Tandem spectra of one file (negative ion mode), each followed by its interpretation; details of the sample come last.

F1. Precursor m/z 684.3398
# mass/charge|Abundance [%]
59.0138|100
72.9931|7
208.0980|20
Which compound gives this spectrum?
Ranked ion formulas (unconfirmed): C37H50NO11- (89% of fragment height). If C37H50NO11-: fragment formulas: 208.0980 C11H14NO3-, 72.9931 C2HO3-, 59.0138 C2H3O2-. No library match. Collision energy 27.5.

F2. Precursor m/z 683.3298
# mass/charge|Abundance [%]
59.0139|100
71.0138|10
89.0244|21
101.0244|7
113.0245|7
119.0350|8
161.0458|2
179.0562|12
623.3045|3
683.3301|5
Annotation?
Best ion formula, uncertain: C34H51O14-. Estimated probability 0.58. Collision energy 27.5.
Fragment ions: 683.3301: C34H51O14- (precursor); 179.0562: C6H11O6-; 119.0350: C4H7O4-; 113.0245: C5H5O3-; 101.0244: C4H5O3-; 89.0244: C3H5O3-; 71.0138: C3H3O2-; 59.0139: C2H3O2-

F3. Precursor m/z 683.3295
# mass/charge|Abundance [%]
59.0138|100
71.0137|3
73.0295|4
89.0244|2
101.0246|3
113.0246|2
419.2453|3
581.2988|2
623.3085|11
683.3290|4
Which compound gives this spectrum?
Best ion formula, uncertain: C34H51O14-. Estimated probability 0.58. Collision energy 27.5.
Fragment ions: 683.3290: C34H51O14- (precursor); 623.3085: C32H47O12- (loss of C2H4O2); 59.0138: C2H3O2-

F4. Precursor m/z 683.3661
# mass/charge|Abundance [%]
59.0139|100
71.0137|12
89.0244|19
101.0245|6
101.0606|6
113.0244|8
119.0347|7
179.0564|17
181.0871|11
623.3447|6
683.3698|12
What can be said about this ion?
Best ion formula, uncertain: C35H55O13-. Class: Steroids and steroid derivatives. Estimated probability 0.83. Collision energy 27.5.
Fragment ions: 683.3698: C35H55O13- (precursor); 623.3447: C33H51O11- (loss of C2H4O2); 181.0871: C10H13O3-; 179.0564: C6H11O6-; 119.0347: C4H7O4-; 113.0244: C5H5O3-; 101.0606: C5H9O2-; 101.0245: C4H5O3-; 89.0244: C3H5O3-; 71.0137: C3H3O2-; 59.0139: C2H3O2-

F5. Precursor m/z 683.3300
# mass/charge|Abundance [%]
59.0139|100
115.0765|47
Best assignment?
Small ions: 115.0765 C6H11O2-, 59.0139 C2H3O2-. Ranked ion formulas (unconfirmed): C34H51O14- (72% of fragment height). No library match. Collision energy 27.5.

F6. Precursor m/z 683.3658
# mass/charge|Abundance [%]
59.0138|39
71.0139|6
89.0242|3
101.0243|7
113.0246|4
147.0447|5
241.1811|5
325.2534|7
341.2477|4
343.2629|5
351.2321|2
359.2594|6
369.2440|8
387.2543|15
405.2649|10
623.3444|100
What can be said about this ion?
Neutral losses: C2H4O2 to 623.3444. Small ions: 101.0243 C4H5O3-, 71.0139 C3H3O2-, 59.0138 C2H3O2-. Ranked ion formulas (unconfirmed): C36H51N4O9- (96% of fragment height). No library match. Collision energy 27.5.

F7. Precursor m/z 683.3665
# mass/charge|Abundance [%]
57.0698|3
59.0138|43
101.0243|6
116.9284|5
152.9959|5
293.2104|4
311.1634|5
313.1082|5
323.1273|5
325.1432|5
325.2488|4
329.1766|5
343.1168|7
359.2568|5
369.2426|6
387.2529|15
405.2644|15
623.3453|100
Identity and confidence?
Neutral losses: C2H4O2 to 623.3453. Small ions: 101.0243 C4H5O3-, 59.0138 C2H3O2-. No confident formula. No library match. Collision energy 27.5.

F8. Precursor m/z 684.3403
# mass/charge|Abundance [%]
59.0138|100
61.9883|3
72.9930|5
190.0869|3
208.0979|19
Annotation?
Small ions: 59.0138 C2H3O2-. Ranked ion formulas (unconfirmed): C37H50NO11- (100% of fragment height); C38H54NO6S2- (100% of fragment height). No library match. Collision energy 27.5.

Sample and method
Species named by the depositors: Taxus wallichiana var. chinensis
Instrument: Q Exactive
Title: Reference metabolome of Taxus wallichiana var. chinensis, several tissues, redundant spectra removed
